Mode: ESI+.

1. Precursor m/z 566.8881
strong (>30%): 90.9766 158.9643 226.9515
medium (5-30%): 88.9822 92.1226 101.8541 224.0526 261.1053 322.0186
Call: Reads as inorganic or metal-containing ion. Estimated probability 0.80. RT = 11.3 min

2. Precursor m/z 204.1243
strong (>30%): 113.9637 122.0715 [C6H8N3+ (C4H6N2 lost)] 162.1031 [C9H12N3+ (CH2N2 lost)] 163.0982 [C8H11N4+ (C2H3N lost)] 187.0986 [C10H11N4+ (NH3 lost)] 204.1250 [C10H14N5+ precursor]
medium (5-30%): 83.0602 [C4H7N2+] 102.8707 121.0760 [C7H9N2+ (C3H5N3 lost)] 121.9037 131.9744 135.0917 [C8H11N2+ (C2H3N3 lost)] 145.0756 [C9H9N2+ (CH5N3 lost)] 146.0601 146.0715 [C8H8N3+ (C2H6N2 lost)] 162.9073 163.0860 186.1013
Call: Composition C10H14N5+; not identified further. Estimated probability 0.96. RT = 10.3 min

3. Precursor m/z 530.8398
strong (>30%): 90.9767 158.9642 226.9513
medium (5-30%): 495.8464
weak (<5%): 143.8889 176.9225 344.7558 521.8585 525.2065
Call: Probably not a sample metabolite as such: salt cluster ion, C5H9O12Cl2Na7K+. Estimated probability 0.85. RT = 10.3 min

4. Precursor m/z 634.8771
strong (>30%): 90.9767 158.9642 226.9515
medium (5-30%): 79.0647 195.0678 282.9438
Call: Reads as inorganic or metal-containing ion. Estimated probability 0.80. RT = 10.5 min

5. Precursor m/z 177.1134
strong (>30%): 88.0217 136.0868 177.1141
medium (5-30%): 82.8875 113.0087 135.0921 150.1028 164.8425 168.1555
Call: Composition C9H13N4+; not identified further. This scan alone may not settle the call. RT = 10.7 min

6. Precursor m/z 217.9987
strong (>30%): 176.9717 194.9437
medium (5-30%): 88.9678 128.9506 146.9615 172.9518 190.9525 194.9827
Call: Reads as inorganic or metal-containing ion. Estimated probability 0.80. RT = 14.4 min

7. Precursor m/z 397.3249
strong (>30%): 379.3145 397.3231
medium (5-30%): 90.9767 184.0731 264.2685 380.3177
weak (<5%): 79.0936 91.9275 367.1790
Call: Candidate ion formulas, none certain: C23H45N2OS+, score 0.11. Losses from the precursor: H2O to 379.3145. RT = 10.3 min

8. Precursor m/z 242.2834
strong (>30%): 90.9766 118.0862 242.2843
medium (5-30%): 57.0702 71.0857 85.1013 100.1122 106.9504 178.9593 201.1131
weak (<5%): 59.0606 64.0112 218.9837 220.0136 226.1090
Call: Tentative composition C16H36N+. RT = 12.8 min

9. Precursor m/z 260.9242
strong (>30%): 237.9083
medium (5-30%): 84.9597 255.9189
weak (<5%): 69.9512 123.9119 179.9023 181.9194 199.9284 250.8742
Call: Reads as inorganic or metal-containing ion. Estimated probability 0.80. RT = 14.5 min

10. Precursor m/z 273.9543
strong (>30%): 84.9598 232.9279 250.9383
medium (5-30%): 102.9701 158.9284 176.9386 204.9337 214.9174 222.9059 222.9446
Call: Reads as inorganic or metal-containing ion. Estimated probability 0.80. RT = 14.5 min

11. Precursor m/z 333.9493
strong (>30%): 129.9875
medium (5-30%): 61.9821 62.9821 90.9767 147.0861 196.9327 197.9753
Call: Reads as inorganic or metal-containing ion. Estimated probability 0.80. RT = 12.0 min

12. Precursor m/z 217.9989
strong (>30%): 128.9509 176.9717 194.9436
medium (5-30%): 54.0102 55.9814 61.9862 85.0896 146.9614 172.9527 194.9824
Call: Reads as inorganic or metal-containing ion. Estimated probability 0.80. RT = 13.8 min

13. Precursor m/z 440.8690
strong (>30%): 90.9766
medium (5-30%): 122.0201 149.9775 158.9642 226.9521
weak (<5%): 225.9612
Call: Reads as inorganic or metal-containing ion. Estimated probability 0.80. RT = 10.4 min

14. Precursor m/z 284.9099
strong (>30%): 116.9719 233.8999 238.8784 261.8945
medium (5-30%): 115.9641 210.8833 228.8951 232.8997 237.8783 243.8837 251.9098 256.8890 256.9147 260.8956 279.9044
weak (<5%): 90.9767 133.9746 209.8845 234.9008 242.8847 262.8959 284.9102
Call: Reads as inorganic or metal-containing ion. Estimated probability 0.80. RT = 12.8 min

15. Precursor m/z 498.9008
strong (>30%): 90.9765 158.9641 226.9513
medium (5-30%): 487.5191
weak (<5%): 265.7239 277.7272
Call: Probably not a sample metabolite as such: salt cluster ion, C7H3O10F6Na6+. Estimated probability 0.96. RT = 11.8 min

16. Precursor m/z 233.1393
strong (>30%): 124.0868 [C6H10N3+] 174.1022 [C10H12N3+ (C2H5NO lost)] 191.1293 [C10H15N4+ (C2H2O lost)] 233.1403 [C12H17N4O+ precursor]
medium (5-30%): 59.0608 [C2H7N2+] 109.0759 [C6H9N2+] 133.0760 [C8H9N2+] 136.0616 148.0867 [C8H10N3+ (C4H7NO lost)] 149.0819 [C7H9N4+ (C5H8O lost)] 150.0660 [C7H8N3O+ (C5H9N lost)] 150.0769 150.1024 [C8H12N3+ (C4H5NO lost)] 151.0977 [C7H11N4+ (C5H6O lost)] 173.1070 [C11H13N2+ (CH4N2O lost)] 174.1269 175.0847 176.0822 [C9H10N3O+ (C3H7N lost)] 190.0970 [C10H12N3O+ (C2H5N lost)] 191.0928 [C9H11N4O+ (C3H6 lost)] 192.1120 [C10H14N3O+ (C2H3N lost)] 216.1135 [C12H14N3O+ (NH3 lost)]
Call: Tentative composition C12H17N4O+. Estimated probability 0.78. RT = 12.7 min

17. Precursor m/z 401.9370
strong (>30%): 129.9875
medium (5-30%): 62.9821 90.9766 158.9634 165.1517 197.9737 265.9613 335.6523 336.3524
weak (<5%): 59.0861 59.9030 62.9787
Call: Reads as inorganic or metal-containing ion. Estimated probability 0.80. RT = 11.1 min

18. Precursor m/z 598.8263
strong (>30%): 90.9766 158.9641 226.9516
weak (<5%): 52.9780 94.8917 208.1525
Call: Reads as inorganic or metal-containing ion. Estimated probability 0.80. RT = 12.7 min

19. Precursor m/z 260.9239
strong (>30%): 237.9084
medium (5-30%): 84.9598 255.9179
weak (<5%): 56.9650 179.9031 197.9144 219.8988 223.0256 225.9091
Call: Reads as inorganic or metal-containing ion. Estimated probability 0.80. RT = 14.0 min

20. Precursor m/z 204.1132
strong (>30%): 122.0715 [C6H8N3+ (C5H6O lost)] 162.1026 [C9H12N3+ (C2H2O lost)] 163.0980 187.0986 204.1113 [C11H14N3O+ precursor]
medium (5-30%): 94.8549 113.9637 121.0762 [C7H9N2+ (C4H5NO lost)] 146.0730 146.1759 160.0863 [C9H10N3+ (C2H4O lost)] 163.0866 [C9H11N2O+ (C2H3N lost)] 164.0936
Call: Tentative composition C11H14N3O+. This spectrum alone may not be enough to confirm it. Estimated probability 0.67. RT = 10.5 min

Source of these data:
Source: Homo sapiens
Mass spectrometer: Q Exactive
Preparation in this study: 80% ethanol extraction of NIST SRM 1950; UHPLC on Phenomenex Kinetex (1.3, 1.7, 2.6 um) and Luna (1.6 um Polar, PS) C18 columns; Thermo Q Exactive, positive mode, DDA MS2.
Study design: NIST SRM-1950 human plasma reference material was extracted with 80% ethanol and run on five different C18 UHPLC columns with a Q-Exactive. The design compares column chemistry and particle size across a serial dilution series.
Sample metadata: dose: dilution factor 625; material: serum (NIST SRM 1950); method: Kinetex 1.3 um C18; extract: 80% ethanol
Project: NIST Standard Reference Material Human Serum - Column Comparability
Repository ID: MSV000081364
